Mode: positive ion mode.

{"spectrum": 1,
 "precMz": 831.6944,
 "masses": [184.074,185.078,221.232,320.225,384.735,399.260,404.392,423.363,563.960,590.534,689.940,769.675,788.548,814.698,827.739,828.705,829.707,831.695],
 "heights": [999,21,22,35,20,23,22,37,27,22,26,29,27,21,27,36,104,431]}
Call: Likely the lipid SM 42:1;O3 (C47H95N2O7P, [M+H]+). (p = 0.74). RT = 483 s.
Peak assignments: m/z 831.695 C47H96N2O7P+ precursor; m/z 184.074 C5H15NO4P+

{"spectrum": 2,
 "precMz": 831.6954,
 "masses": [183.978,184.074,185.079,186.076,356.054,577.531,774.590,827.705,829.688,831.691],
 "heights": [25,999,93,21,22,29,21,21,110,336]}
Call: Ion C47H96N2O7P+, likely [M+H]+ of C47H95N2O7P; structure open. (p = 0.81). RT = 486 s.
Peak assignments: m/z 184.074 C5H15NO4P+

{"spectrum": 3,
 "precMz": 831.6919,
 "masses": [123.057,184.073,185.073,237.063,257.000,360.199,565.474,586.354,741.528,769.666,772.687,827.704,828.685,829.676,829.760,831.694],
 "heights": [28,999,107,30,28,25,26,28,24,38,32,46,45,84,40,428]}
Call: Best ion formula, uncertain: C47H96N2O7P+. A better scan would help confirm this. (p = 0.73). RT = 487 s.
Peak assignments: m/z 831.694 C47H96N2O7P+ precursor; m/z 184.073 C5H15NO4P+

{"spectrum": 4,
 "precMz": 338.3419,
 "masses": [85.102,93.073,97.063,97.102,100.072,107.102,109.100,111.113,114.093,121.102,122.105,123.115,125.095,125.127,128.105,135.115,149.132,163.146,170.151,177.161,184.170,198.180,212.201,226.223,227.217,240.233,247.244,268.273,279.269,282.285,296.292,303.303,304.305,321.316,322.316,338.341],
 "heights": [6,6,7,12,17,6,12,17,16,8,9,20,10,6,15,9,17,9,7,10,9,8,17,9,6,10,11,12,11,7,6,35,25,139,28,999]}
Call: Likely the lipid FA 22:1 amide (C22H43NO, [M+H]+). (p = 0.90). RT = 492 s.
Peak assignments: m/z 338.341 C22H44NO+ precursor; m/z 321.316 C22H41O+ (loss of NH3); m/z 303.303 C22H39+ (loss of H2O + NH3); m/z 279.269 C19H35O+ (loss of C3H9N); m/z 240.233 C15H30NO+ (loss of C7H14); m/z 212.201 C13H26NO+ (loss of C9H18); m/z 184.170 C11H22NO+ (loss of C11H22); m/z 149.132 C11H17+ (loss of C11H27NO); m/z 125.095 C8H13O+; m/z 121.102 C9H13+; m/z 97.102 C7H13+; m/z 85.102 C6H13+

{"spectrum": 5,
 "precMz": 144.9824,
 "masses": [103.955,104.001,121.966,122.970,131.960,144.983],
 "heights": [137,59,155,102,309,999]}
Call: Best ion formula, uncertain: C2H7ClO3P+. A better scan would help confirm this. RT = 499 s

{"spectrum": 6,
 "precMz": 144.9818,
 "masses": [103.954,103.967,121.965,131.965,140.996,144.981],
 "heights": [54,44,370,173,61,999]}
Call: Best ion formula, uncertain: C2H7ClO3P+. A better scan would help confirm this. RT = 501 s

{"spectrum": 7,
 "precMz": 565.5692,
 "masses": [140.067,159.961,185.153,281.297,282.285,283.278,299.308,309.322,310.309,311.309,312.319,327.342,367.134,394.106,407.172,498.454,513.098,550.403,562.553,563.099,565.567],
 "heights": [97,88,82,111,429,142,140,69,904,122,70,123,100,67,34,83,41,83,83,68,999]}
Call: Ion formula C36H73N2O2+; adduct and structure open. A better scan would help confirm this. RT = 502 s

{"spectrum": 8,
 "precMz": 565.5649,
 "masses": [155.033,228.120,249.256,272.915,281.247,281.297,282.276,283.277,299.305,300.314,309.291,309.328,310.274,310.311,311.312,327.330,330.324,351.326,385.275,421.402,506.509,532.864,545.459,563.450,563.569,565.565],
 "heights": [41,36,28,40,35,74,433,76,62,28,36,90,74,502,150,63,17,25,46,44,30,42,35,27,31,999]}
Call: [M+H]+ of C36H72N2O2; a weak lead is N-[2-(hexadecanoylamino)ethyl]octadecanamide, CCCCCCCCCCCCCCCCCC(=O)NCCNC(=O)CCCCCCCCCCCCCCC or something close to it. A better scan would help confirm this. (p = 0.69). RT = 504 s.
Peak assignments: m/z 565.565 C36H73N2O2+ precursor; m/z 421.402 C28H53O2+ (loss of C8H20N2); m/z 351.326 C23H43O2+; m/z 310.311 C20H40NO+; m/z 310.274 C19H36NO2+; m/z 309.328 C20H41N2+; m/z 309.291 C19H37N2O+; m/z 299.305 C18H39N2O+; m/z 281.297 C18H37N2+; m/z 281.247 C18H33O2+; m/z 249.256 C18H33+
Possible structures for C36H72N2O2 [M+H]+ (probability): N-[2-(hexadecanoylamino)ethyl]octadecanamide, CCCCCCCCCCCCCCCCCC(=O)NCCNC(=O)CCCCCCCCCCCCCCC, p=69%; not listed, p=31%

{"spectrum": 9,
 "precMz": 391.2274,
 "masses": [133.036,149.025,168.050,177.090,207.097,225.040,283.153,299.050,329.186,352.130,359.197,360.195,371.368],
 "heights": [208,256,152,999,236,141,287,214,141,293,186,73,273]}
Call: No confident formula. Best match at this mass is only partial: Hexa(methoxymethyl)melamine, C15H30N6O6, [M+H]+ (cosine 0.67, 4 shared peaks). RT = 504 s

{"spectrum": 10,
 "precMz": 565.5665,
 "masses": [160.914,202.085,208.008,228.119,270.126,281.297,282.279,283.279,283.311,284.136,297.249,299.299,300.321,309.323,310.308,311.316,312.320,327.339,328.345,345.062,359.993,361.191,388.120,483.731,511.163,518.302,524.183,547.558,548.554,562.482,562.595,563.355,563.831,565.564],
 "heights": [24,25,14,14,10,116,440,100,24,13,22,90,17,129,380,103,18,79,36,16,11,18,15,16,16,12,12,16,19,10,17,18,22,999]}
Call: Likely N-[2-(hexadecanoylamino)ethyl]octadecanamide, CCCCCCCCCCCCCCCCCC(=O)NCCNC(=O)CCCCCCCCCCCCCCC or a close isomer (C36H72N2O2, [M+H]+). A better scan would help confirm this. (p = 0.74). RT = 505 s.
Peak assignments: m/z 565.564 C36H73N2O2+ precursor; m/z 327.339 C20H43N2O+; m/z 310.308 C20H40NO+; m/z 283.311 C18H39N2+; m/z 282.279 C18H36NO+
Possible structures for C36H72N2O2 [M+H]+ (probability): N-[2-(hexadecanoylamino)ethyl]octadecanamide, CCCCCCCCCCCCCCCCCC(=O)NCCNC(=O)CCCCCCCCCCCCCCC, p=74%; not listed, p=26%

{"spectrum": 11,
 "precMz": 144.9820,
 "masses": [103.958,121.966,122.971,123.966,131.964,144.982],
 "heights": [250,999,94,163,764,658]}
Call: Reads as inorganic or metal-containing ion. (p = 0.80). RT = 512 s

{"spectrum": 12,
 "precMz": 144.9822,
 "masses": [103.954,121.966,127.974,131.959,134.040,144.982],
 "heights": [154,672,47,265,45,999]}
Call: Best ion formula, uncertain: C2H7ClO3P+. A better scan would help confirm this. Much of the strong signal is not assigned to this ion. RT = 514 s

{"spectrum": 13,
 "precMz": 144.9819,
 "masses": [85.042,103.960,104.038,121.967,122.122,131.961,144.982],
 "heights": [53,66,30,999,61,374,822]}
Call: Reads as inorganic or metal-containing ion. (p = 0.80). RT = 515 s

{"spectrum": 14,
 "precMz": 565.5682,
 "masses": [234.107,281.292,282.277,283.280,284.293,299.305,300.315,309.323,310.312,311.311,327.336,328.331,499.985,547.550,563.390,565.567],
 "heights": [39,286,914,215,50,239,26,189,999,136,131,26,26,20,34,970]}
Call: Likely N-[2-(hexadecanoylamino)ethyl]octadecanamide, CCCCCCCCCCCCCCCCCC(=O)NCCNC(=O)CCCCCCCCCCCCCCC or a close isomer (C36H72N2O2, [M+H]+). (p = 0.73). RT = 521 s.
Peak assignments: m/z 565.567 C36H73N2O2+ precursor; m/z 327.336 C20H43N2O+; m/z 310.312 C20H40NO+; m/z 299.305 C18H39N2O+; m/z 284.293 C18H38NO+; m/z 282.277 C18H36NO+
Possible structures for C36H72N2O2 [M+H]+ (probability): N-[2-(hexadecanoylamino)ethyl]octadecanamide, CCCCCCCCCCCCCCCCCC(=O)NCCNC(=O)CCCCCCCCCCCCCCC, p=73%; not listed, p=27%

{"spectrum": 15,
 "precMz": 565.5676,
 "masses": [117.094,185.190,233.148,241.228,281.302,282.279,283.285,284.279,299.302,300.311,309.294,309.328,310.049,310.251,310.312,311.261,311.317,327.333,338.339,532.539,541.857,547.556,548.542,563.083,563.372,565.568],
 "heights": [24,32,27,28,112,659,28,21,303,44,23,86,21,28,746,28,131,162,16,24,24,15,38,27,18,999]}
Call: Likely N-[2-(hexadecanoylamino)ethyl]octadecanamide, CCCCCCCCCCCCCCCCCC(=O)NCCNC(=O)CCCCCCCCCCCCCCC or a close isomer (C36H72N2O2, [M+H]+). (p = 0.71). RT = 522 s.
Peak assignments: m/z 565.568 C36H73N2O2+ precursor; m/z 548.542 C36H70NO2+ (loss of NH3); m/z 310.312 C20H40NO+; m/z 309.328 C20H41N2+; m/z 282.279 C18H36NO+; m/z 185.190 C12H25O+
Possible structures for C36H72N2O2 [M+H]+ (probability): N-[2-(hexadecanoylamino)ethyl]octadecanamide, CCCCCCCCCCCCCCCCCC(=O)NCCNC(=O)CCCCCCCCCCCCCCC, p=71%; not listed, p=29%

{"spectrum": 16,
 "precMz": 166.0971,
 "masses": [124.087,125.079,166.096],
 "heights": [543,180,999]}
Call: Ion C8H12N3O+, likely [M+H]+ of C8H11N3O; structure open. (p = 0.79). RT = 522 s.
Peak assignments: m/z 166.096 C8H12N3O+ precursor; m/z 124.087 C6H10N3+ (loss of C2H2O)

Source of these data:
Mass spectrometer: maXis
Study design: Saliva from children with severe dental caries and caries-free children was profiled by untargeted LC-MS/MS to check whether small-molecule profiles differ with oral health status. The results were compared with biosynthetic gene clusters predicted from oral metagenomes.
Sample: method: C18 reverse phase, ESI positive, maXis; run type: blank
Project: Children Saliva
MassIVE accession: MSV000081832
